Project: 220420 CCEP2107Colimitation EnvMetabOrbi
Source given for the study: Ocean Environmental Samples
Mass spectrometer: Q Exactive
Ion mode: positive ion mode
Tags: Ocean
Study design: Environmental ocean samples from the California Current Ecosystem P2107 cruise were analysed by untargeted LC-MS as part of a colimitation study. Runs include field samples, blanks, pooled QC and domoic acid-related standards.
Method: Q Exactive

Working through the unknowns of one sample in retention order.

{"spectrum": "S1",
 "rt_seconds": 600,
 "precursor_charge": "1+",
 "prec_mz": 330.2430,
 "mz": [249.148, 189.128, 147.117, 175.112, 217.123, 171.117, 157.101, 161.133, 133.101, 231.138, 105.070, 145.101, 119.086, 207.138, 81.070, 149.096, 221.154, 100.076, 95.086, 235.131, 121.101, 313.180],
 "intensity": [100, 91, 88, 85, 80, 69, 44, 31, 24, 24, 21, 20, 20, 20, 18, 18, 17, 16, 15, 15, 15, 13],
 "ann": ["", "C13H17O+", "C11H15+", "C12H15O+", "C14H17O2+", "C13H15+", "C12H13+", "C12H17+", "C10H13+", "C15H19O2+ (C6H13N lost)", "C8H9+", "C11H13+", "C9H11+", "C13H19O2+", "C6H9+", "C10H13O+", "C14H21O2+", "C5H10NO+", "C7H11+", "", "C9H13+", ""]}
Likely formula C21H31NO2 ([M+H]+, ion C21H32NO2+). A better scan would help confirm this. Estimated probability 0.80.

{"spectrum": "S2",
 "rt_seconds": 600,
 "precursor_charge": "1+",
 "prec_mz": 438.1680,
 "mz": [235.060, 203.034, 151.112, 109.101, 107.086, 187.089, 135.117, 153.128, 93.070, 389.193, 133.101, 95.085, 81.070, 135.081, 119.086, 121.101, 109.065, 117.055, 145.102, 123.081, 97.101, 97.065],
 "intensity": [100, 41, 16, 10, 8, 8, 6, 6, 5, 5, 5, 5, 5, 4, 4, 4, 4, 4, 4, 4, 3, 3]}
Low-mass fragments fit 153.128 C10H17O+, 151.112 C10H15O+, 135.117 C10H15+, 109.101 C8H13+, 107.086 C8H11+, 93.070 C7H9+. Formula candidates: C21H29NO7P+ (96% of fragment height).

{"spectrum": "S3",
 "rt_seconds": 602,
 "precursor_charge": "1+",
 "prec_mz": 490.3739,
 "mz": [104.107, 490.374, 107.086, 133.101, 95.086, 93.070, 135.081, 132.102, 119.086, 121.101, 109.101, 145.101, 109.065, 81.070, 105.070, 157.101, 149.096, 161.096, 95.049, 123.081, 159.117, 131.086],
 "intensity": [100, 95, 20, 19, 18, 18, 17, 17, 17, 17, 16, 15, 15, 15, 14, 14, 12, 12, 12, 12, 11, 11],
 "ann": ["C5H14NO+", "C26H52NO7+ (precursor)", "C8H11+", "C10H13+", "C7H11+", "C7H9+", "C9H11O+", "C6H14NO2+", "C9H11+", "C9H13+", "C8H13+", "C11H13+", "C7H9O+", "C6H9+", "C8H9+", "C12H13+", "C10H13O+", "C11H13O+", "C6H7O+", "C8H11O+", "C12H15+", "C10H11+"]}
Tentative composition C26H52NO7+. Estimated probability 0.56.

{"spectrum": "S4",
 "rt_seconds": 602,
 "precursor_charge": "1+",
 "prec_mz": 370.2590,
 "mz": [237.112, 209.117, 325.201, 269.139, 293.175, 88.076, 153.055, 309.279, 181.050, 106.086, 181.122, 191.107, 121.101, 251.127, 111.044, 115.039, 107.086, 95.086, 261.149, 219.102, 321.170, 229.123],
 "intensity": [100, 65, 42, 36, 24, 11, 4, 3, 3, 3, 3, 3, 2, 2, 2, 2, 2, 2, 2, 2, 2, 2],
 "ann": ["", "C12H17O3+", "C18H29O5+ (C2H7N lost)", "C14H21O5+", "C17H25O4+ (C3H11NO lost)", "", "", "", "", "", "", "", "", "", "", "", "", "", "", "", "", ""]}
Tentative composition C20H36NO5+. Estimated probability 0.58.

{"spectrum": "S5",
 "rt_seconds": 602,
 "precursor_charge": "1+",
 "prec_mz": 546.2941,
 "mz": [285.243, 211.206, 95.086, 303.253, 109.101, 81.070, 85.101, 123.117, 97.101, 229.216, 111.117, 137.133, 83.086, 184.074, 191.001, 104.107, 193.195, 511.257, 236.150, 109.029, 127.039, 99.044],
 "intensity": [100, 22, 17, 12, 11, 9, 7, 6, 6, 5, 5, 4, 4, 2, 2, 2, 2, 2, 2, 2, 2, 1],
 "ann": ["C17H33O3+", "C14H27O+", "C7H11+", "C17H35O4+", "C8H13+", "C6H9+", "C6H13+", "C9H15+", "C7H13+", "C14H29O2+", "C8H15+", "", "", "", "", "", "", "", "", "", "", ""]}
Tentatively the lipid SQMG 14:0 (C23H44O11S, [M+NH4]+). Estimated probability 0.67.

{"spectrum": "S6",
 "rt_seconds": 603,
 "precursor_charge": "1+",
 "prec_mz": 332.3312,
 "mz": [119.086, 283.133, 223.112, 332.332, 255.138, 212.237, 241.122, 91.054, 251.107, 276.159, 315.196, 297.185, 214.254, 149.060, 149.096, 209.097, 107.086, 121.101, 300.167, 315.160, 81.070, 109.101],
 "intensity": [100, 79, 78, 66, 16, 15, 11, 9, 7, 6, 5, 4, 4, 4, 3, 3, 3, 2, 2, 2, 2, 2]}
The ion is C23H42N+. A better scan would help confirm this. Much of the strong signal is not assigned to this ion.

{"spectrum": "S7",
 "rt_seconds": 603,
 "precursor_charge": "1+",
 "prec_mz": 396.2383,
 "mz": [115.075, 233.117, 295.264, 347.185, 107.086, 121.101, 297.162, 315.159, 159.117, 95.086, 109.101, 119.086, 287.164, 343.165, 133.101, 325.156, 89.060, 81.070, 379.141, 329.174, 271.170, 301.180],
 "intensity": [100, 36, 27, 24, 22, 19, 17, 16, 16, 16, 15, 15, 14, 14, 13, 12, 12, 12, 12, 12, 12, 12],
 "ann": ["C6H11O2+", "C14H17O3+", "", "C20H27O5+ (CH7NO lost)", "C8H11+", "C9H13+", "", "C19H23O4+ (C2H11NO2 lost)", "C12H15+", "C7H11+", "C8H13+", "C9H11+", "C18H23O3+", "", "C10H13+", "", "", "C6H9+", "", "", "C18H23O2+", "C19H25O3+ (C2H9NO3 lost)"]}
Likely formula C21H30O6 ([M+NH4]+, ion C21H34NO6+). Estimated probability 0.77.

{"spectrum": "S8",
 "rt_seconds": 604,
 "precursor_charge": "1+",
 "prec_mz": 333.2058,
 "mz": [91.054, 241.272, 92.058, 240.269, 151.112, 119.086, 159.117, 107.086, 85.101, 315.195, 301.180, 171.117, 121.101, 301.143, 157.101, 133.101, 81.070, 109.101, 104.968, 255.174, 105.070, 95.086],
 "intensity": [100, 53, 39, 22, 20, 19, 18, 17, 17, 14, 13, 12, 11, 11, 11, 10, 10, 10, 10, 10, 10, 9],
 "ann": ["C7H7+", "", "", "", "C10H15O+", "C9H11+", "C12H15+", "C8H11+", "C6H13+", "C20H27O3+ (H2O lost)", "C19H25O3+ (CH4O lost)", "C13H15+", "C9H13+", "", "C12H13+", "C10H13+", "C6H9+", "C8H13+", "", "C18H23O+ (C2H6O3 lost)", "C8H9+", "C7H11+"]}
Likely formula C20H28O4 ([M+H]+, ion C20H29O4+). Estimated probability 0.82.
